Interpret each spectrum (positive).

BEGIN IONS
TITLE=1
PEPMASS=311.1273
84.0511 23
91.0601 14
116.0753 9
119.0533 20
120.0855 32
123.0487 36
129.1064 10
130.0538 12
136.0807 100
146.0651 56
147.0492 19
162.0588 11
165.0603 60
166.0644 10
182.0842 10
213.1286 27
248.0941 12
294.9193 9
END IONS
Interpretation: Ion formula probably C19H19O4+. This spectrum alone may not be enough to confirm it. Much of the strong signal is not assigned to this ion. tR 57 s.

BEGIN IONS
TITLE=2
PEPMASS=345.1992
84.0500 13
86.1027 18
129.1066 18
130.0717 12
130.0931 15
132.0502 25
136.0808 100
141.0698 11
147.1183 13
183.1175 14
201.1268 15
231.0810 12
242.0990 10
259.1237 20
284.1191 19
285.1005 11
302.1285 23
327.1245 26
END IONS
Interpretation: Small ions: 147.1183 C11H15+. No confident formula. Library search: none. tR 142 s.

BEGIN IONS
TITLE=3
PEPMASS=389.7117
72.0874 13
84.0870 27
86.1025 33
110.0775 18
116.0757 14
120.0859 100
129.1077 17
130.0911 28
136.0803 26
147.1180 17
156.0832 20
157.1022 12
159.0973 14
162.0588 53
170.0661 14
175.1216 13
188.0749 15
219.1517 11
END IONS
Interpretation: Small ions: 157.1022 C12H13+, 147.1180 C11H15+. No confident formula. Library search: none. tR 174 s.

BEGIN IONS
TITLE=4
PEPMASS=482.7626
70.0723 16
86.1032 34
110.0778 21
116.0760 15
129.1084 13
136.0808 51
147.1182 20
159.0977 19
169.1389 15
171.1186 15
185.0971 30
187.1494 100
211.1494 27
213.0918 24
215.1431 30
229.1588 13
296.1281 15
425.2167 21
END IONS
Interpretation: Small ions: 171.1186 C13H15+, 147.1182 C11H15+. No confident formula. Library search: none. tR 206 s.

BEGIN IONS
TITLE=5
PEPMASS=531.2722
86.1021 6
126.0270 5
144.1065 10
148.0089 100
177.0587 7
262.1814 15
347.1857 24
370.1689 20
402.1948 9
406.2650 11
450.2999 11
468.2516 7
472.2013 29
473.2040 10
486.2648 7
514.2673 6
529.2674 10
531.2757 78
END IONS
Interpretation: Likely formula C23H44N2O8S ([M+Na]+, ion C23H44N2NaO8S+). (p = 0.87). tR 262 s.
Assigned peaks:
  177.0587 C7H13O3S+
  370.1689 C16H29NNaO5S+
  406.2650 C20H40NO5S+
  472.2013 C20H35NNaO8S+ (loss of C3H9N)
  531.2757 C23H44N2NaO8S+ precursor
Candidates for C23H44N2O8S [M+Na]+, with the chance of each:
  0.20 C[N+](C)(C)CC(CC(=O)[O-])OC(=O)CCCCCCCCCCCCC(=O)NCCS(=O)(=O)O (in silico)
  0.80 something else

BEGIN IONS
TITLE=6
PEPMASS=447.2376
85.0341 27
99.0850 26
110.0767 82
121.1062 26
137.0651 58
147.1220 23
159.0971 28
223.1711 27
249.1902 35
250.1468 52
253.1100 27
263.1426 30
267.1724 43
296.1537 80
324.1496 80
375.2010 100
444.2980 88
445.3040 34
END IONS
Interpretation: Neutral losses: C6H12O6 to 267.1724. No confident formula. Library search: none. tR 263 s.

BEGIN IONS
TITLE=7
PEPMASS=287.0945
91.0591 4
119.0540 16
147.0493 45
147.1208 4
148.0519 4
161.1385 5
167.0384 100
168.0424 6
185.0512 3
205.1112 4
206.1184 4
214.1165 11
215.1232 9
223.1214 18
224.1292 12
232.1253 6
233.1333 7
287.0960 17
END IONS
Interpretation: Likely formula C16H14O5 ([M+H]+, ion C16H15O5+). Much of the strong signal is not assigned to this ion. tR 321 s.

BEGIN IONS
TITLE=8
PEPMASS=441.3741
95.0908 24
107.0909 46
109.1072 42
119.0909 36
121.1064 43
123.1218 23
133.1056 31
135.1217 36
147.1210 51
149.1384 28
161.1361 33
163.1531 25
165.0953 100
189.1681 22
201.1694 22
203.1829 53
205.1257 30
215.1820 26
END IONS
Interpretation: Ion formula C30H49O2+; adduct and structure open. This scan alone may not settle the call. Much of the strong signal is not assigned to this ion. tR 448 s.

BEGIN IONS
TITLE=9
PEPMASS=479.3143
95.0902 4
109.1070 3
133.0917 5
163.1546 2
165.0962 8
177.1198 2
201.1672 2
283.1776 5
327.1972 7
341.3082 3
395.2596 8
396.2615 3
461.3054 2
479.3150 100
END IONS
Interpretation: Likely formula C29H44O4 ([M+Na]+, ion C29H44NaO4+). tR 449 s.

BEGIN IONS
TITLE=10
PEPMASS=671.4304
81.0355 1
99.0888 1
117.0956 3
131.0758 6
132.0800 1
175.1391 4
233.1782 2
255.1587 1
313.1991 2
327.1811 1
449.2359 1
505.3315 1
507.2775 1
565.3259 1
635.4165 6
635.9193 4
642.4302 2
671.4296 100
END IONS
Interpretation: Small ions: 81.0355 C5H5O+. No confident formula. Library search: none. tR 450 s.

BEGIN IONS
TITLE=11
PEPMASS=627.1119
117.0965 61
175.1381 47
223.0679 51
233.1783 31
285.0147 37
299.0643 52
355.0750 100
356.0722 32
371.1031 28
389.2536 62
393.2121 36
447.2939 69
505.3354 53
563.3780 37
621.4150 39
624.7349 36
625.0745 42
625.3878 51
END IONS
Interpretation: Reads as siloxane background ion. (p = 0.95). tR 537 s.

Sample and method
Species: Mus musculus
Instrument: impact
Study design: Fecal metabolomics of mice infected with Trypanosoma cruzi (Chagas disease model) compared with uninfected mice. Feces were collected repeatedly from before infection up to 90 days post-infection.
Health: healthy
Material: feces
Infection phase: post
Extract: 50% methanol
Latitude and longitude as deposited: 32.84 N, 117.26 W
Time: day 17 post-infection
Method: LC-MS C18 positive ESI, maXis Impact
Treatment: uninfected control
Repository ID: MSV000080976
